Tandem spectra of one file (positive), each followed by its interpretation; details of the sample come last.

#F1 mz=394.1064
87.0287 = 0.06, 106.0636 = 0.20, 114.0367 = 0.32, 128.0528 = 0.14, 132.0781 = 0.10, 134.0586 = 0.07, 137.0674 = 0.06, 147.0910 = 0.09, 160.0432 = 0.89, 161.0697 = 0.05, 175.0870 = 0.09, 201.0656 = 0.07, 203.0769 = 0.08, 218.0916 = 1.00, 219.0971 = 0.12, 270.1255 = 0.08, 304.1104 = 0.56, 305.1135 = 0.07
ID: C17H20N3O6S+; most likely C17H19N3O6S as [M+H]+. No structure assigned. Class: Carboxylic acids and derivatives. Estimated probability 0.88. Retention time: 3.1 min.
Peak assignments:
  304.1104 C15H18N3O2S+
  218.0916 C11H12N3O2+
  201.0656 C11H9N2O2+
  175.0870 C10H11N2O+
  161.0697 C9H9N2O+
  160.0432 C6H10NO2S+
  147.0910 C9H11N2+
  134.0586 C8H8NO+
  128.0528 C6H10NS+
  114.0367 C5H8NS+
  106.0636 C7H8N+

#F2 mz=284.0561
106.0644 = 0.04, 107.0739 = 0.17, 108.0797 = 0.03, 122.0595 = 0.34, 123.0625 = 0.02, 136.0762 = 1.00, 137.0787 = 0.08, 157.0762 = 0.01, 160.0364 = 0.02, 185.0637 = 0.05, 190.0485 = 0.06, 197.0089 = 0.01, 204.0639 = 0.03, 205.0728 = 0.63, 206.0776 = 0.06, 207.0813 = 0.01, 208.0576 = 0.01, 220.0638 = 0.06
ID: Tentatively Cc1c(OCC(F)(F)F)ccnc1CS(=O)CO or a related isomer (C10H12F3NO3S, [M+H]+). Estimated probability 0.53. Retention time: 3.0 min.
Ranked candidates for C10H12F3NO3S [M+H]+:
  Cc1c(OCC(F)(F)F)ccnc1CS(=O)CO: 19%
  Cc1c(OCC(F)(F)F)ccnc1CS(C)(=O)=O: 5%
  something else: 76%
Peak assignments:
  185.0637 C9H13O2S+

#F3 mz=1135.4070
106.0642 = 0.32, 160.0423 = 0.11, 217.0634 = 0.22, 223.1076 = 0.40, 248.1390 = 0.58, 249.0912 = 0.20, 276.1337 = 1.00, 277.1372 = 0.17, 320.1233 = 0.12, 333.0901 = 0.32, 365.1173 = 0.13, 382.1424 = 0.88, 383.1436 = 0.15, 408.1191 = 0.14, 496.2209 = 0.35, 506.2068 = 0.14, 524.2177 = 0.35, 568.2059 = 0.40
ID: Best ion formula, uncertain: C48H67N10O18S2+. Estimated probability 0.65. Retention time: 3.4 min.
Peak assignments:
  160.0423 C6H10NO2S+
  106.0642 C7H8N+

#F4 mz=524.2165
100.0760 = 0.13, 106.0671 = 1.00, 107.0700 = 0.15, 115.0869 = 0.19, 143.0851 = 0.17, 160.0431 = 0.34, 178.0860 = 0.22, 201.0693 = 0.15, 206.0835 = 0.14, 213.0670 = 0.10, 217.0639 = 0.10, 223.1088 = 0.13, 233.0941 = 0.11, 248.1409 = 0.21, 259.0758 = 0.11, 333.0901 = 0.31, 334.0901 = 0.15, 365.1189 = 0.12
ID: Best ion formula, uncertain: C23H34N5O7S+. Estimated probability 0.65. Retention time: 3.4 min.
Peak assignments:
  206.0835 C8H16NO3S+
  178.0860 C10H12NO2+
  160.0431 C6H10NO2S+
  143.0851 C11H11+
  115.0869 C5H11N2O+
  106.0671 C4H12NS+
  100.0760 C5H10NO+

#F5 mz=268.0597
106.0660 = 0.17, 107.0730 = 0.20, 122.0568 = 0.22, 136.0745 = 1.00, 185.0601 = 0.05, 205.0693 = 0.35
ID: Likely Cc1c(OCC(F)(F)F)ccnc1CS(C)=O (C10H12F3NO2S, [M+H]+). Class: Pyridines and derivatives. Estimated probability 0.76. Retention time: 1.7 min.
Ranked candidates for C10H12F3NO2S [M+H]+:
  Cc1c(OCC(F)(F)F)ccnc1CS(C)=O: 76%
  something else: 24%
Peak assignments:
  185.0601 C7H12F3S+
  136.0745 C8H10NO+

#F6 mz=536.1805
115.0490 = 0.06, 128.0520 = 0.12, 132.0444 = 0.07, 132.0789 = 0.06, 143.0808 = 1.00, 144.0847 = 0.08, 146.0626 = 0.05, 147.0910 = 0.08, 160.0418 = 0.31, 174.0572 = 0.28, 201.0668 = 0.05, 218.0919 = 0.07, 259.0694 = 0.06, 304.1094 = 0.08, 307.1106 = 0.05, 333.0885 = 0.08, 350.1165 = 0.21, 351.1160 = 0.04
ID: Tentatively CCN1CCN(C(=O)NC(C(=O)NC(C(=O)O)C2NC(C(=O)O)C(C)(C)S2)c2ccccc2)C(=O)C1=O or a related isomer (C23H29N5O8S, [M+H]+). Class: Carboxylic acids and derivatives. Estimated probability 0.69. Retention time: 3.6 min.
Ranked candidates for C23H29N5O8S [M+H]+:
  CCN1CCN(C(=O)NC(C(=O)NC(C(=O)O)C2NC(C(=O)O)C(C)(C)S2)c2ccccc2)C(=O)C1=O: 69%
  something else: 31%
Peak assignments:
  218.0919 C11H12N3O2+
  174.0572 C7H12NO2S+
  160.0418 C6H10NO2S+
  147.0910 C9H11N2+
  146.0626 C6H12NOS+
  143.0808 C6H11N2O2+
  132.0789 C9H10N+
  132.0444 C8H6NO+
  128.0520 C6H10NS+
  115.0490 C4H7N2O2+

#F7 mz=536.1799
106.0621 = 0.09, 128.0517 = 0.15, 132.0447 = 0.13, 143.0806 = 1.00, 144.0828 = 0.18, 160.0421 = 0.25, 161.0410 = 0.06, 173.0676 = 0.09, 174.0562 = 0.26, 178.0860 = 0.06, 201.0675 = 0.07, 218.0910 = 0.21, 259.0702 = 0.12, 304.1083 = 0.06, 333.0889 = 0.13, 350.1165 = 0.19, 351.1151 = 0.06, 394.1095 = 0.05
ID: Tentatively CCN1CCN(C(=O)NC(C(=O)NC(C(=O)O)C2NC(C(=O)O)C(C)(C)S2)c2ccccc2)C(=O)C1=O or a related isomer (C23H29N5O8S, [M+H]+). Estimated probability 0.66. Retention time: 3.6 min.
Ranked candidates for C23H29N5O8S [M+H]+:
  CCN1CCN(C(=O)NC(C(=O)NC(C(=O)O)C2NC(C(=O)O)C(C)(C)S2)c2ccccc2)C(=O)C1=O: 66%
  something else: 34%
Peak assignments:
  218.0910 C11H12N3O2+
  178.0860 C10H12NO2+
  173.0676 C5H9N4O3+
  161.0410 C10H9S+
  160.0421 C6H10NO2S+
  143.0806 C6H11N2O2+
  132.0447 C8H6NO+
  128.0517 C6H10NS+

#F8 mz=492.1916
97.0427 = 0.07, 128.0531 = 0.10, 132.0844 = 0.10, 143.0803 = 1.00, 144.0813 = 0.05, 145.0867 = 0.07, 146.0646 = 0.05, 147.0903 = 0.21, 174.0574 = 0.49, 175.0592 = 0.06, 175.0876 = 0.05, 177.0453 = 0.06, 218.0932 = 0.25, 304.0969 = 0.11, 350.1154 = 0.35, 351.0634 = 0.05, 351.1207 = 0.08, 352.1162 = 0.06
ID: Likely CCN1CCN(C(=O)NC(C(=O)NCC2NC(C(=O)O)C(C)(C)S2)c2ccccc2)C(=O)C1=O (C22H29N5O6S, [M+H]+). Class: Carboxylic acids and derivatives. Estimated probability 0.74. Retention time: 3.7 min.
Ranked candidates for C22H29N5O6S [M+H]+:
  CCN1CCN(C(=O)NC(C(=O)NCC2NC(C(=O)O)C(C)(C)S2)c2ccccc2)C(=O)C1=O: 74%
  something else: 26%
Peak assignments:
  352.1162 C20H18NO5+
  351.0634 C15H15N2O6S+
  174.0574 C7H12NO2S+ (piece *CC1NC(C(=O)O)C(C)(C)S1)
  147.0903 C9H11N2+
  146.0646 C6H12NOS+
  143.0803 C6H11N2O2+ (piece *N1CCN(CC)C(=O)C1=O)
  132.0844 C6H14NS+
  128.0531 C6H10NS+

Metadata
Species: Homo sapiens
Acquired on: maXis
Run details: material: plasma
Project: S aureus infection biomarkers
